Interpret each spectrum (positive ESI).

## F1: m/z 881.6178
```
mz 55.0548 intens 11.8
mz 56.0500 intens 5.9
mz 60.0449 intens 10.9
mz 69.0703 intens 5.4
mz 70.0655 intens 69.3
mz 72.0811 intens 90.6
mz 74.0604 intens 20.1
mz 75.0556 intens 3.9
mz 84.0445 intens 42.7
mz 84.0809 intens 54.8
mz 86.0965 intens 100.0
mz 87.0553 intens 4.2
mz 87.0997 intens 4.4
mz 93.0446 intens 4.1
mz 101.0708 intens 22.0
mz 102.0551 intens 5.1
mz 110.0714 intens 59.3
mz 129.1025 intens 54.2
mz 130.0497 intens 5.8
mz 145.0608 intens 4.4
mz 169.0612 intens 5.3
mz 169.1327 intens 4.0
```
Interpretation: Low-mass fragments fit 169.0612 C7H9N2O3+, 130.0497 C5H8NO3+, 129.1025 C6H13N2O+, 110.0714 C5H8N3+, 102.0551 C4H8NO2+, 101.0708 C4H9N2O+, 86.0965 C5H12N+, 84.0809 C5H10N+, 84.0445 C4H6NO+, 74.0604 C3H8NO+, 72.0811 C4H10N+, 70.0655 C4H8N+, 69.0703 C5H9+, 60.0449 C2H6NO+, 56.0500 C3H6N+, 55.0548 C4H7+. RT = 3.4 min

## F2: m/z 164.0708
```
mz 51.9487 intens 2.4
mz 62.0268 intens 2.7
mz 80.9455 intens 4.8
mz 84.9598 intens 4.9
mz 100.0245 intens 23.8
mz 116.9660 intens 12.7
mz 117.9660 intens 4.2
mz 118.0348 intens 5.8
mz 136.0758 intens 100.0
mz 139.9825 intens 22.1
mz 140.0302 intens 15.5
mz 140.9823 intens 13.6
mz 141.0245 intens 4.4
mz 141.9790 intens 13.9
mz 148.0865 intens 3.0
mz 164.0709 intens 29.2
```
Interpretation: The ion is C9H10NO2+. Another ion of the same compound would help confirm this. RT = 3.4 min

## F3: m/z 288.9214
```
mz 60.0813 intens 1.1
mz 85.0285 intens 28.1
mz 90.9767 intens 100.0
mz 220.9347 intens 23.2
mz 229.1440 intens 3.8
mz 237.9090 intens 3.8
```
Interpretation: Likely inorganic or metal-containing ion. Estimated probability 0.80. RT = 3.9 min

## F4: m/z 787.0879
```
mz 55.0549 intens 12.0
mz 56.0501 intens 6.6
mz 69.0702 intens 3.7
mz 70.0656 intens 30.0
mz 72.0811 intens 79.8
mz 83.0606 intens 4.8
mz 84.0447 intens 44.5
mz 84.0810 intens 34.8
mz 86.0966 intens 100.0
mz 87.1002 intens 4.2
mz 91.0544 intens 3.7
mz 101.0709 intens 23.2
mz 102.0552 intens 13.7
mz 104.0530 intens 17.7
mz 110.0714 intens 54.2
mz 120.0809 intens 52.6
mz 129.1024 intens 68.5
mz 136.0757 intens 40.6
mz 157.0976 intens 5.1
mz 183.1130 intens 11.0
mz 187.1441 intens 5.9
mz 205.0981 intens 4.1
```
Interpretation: Low-mass fragments fit 157.0976 C7H13N2O2+, 136.0757 C8H10NO+, 129.1024 C6H13N2O+, 120.0809 C8H10N+, 110.0714 C5H8N3+, 102.0552 C4H8NO2+, 101.0709 C4H9N2O+, 86.0966 C5H12N+, 84.0810 C5H10N+, 84.0447 C4H6NO+, 72.0811 C4H10N+, 70.0656 C4H8N+. RT = 3.8 min

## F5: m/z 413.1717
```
mz 67.9015 intens 2.3
mz 70.0654 intens 2.6
mz 135.0418 intens 4.5 (C6H8NaO2+)
mz 171.0565 intens 10.2 (C5H12N2NaOS+)
mz 204.0154 intens 2.4
mz 232.1019 intens 2.5
mz 283.1082 intens 10.9 (C11H20N2NaO3S+)
mz 301.1189 intens 79.0 (C11H22N2NaO4S+)
mz 302.1193 intens 5.3
mz 316.9109 intens 2.8
mz 332.3465 intens 2.7
mz 413.1724 intens 100.0 (C17H30N2NaO6S+ (precursor))
```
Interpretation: Ion formula probably C17H30N2NaO6S+. Estimated probability 0.50. RT = 3.2 min.
Ranked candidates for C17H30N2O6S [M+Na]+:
CCC(=O)C(C)C(=O)SCCNC(=O)CCNC(=O)C(O)C(C)(C)CO 22%
other 78%

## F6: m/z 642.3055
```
mz 55.0827 intens 5.1
mz 56.9545 intens 5.3
mz 76.0179 intens 5.7
mz 76.0217 intens 44.2 (C2H6NS+)
mz 84.0449 intens 5.1 (C4H6NO+)
mz 144.0110 intens 8.0 (C5H6NO2S+)
mz 145.0612 intens 13.3 (C5H9N2O3+)
mz 162.0223 intens 62.3 (C5H8NO3S+)
mz 179.0485 intens 100.0
mz 189.0331 intens 8.4
mz 202.2034 intens 6.1
mz 215.1434 intens 15.1 (C15H19O+)
mz 233.0601 intens 9.5
mz 299.2010 intens 35.4 (C20H27O2+)
mz 303.2511 intens 6.5
mz 308.0918 intens 12.6
mz 317.2129 intens 8.2
mz 333.0634 intens 8.8
```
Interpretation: Tentatively prostaglandin A2-S-(R)-glutathione, CCCCCC(O)C=CC1C(SCC(NC(=O)CCC(N)C(=O)O)C(=O)NCC(=O)O)CC(=O)C1CC=CCCCC(=O)O or a related isomer (C30H47N3O10S, [M+H]+). Class: Carboxylic acids and derivatives. Estimated probability 0.51. RT = 4.0 min.
Ranked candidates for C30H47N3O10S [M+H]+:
prostaglandin J2-S-(S)-glutathione, CCCCCC(O)C=CC1C(=O)CC(SCC(NC(=O)CCC(N)C(=O)O)C(=O)NCC(=O)O)C1CC=CCCCC(=O)O 28%
prostaglandin A2-S-(R)-glutathione, CCCCCC(O)C=CC1C(SCC(NC(=O)CCC(N)C(=O)O)C(=O)NCC(=O)O)CC(=O)C1CC=CCCCC(=O)O 20%
other 52%

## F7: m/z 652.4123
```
mz 59.9475 intens 1.3
mz 70.0654 intens 17.7
mz 72.0812 intens 3.1
mz 79.8966 intens 1.7
mz 84.0448 intens 2.0
mz 84.0809 intens 2.6
mz 86.0968 intens 12.3
mz 87.0444 intens 15.3 (C4H7O2+)
mz 89.0598 intens 100.0 (C4H9O2+ (*CCOCCO))
mz 102.0548 intens 3.2
mz 107.9954 intens 1.7
mz 110.0711 intens 3.4
mz 129.1020 intens 3.1
mz 131.0709 intens 1.7
mz 133.0860 intens 65.8 (C6H13O3+ (*CCOCCOCCO))
mz 162.1571 intens 1.8
mz 177.1114 intens 13.4 (C8H17O4+ (*CCOCCOCCOCCO))
mz 304.0658 intens 1.8
mz 326.8844 intens 2.1
mz 447.3454 intens 2.1
mz 459.4727 intens 2.0
mz 629.1214 intens 2.0
```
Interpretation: [M+NH4]+ of C28H58O15, probably HO-PEG14-OH, OCCOCCOCCOCCOCCOCCOCCOCCOCCOCCOCCOCCOCCOCCO. Class: Organooxygen compounds. Estimated probability 0.83. RT = 3.1 min.
Ranked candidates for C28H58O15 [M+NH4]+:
HO-PEG14-OH, OCCOCCOCCOCCOCCOCCOCCOCCOCCOCCOCCOCCOCCOCCO 83%
other 17%

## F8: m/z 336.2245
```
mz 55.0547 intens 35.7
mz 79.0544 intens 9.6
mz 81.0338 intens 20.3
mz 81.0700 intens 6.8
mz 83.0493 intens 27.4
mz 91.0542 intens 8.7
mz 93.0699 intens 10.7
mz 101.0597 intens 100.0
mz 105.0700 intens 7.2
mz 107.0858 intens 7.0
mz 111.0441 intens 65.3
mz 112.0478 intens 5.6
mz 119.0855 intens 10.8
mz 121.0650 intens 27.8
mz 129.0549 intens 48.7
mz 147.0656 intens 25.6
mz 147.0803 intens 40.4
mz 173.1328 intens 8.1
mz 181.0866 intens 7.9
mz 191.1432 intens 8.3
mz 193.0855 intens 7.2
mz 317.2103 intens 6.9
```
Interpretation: Ion formula probably C20H31O4+. What was isolated is the M+1 isotope of that ion. Estimated probability 0.52. RT = 3.9 min
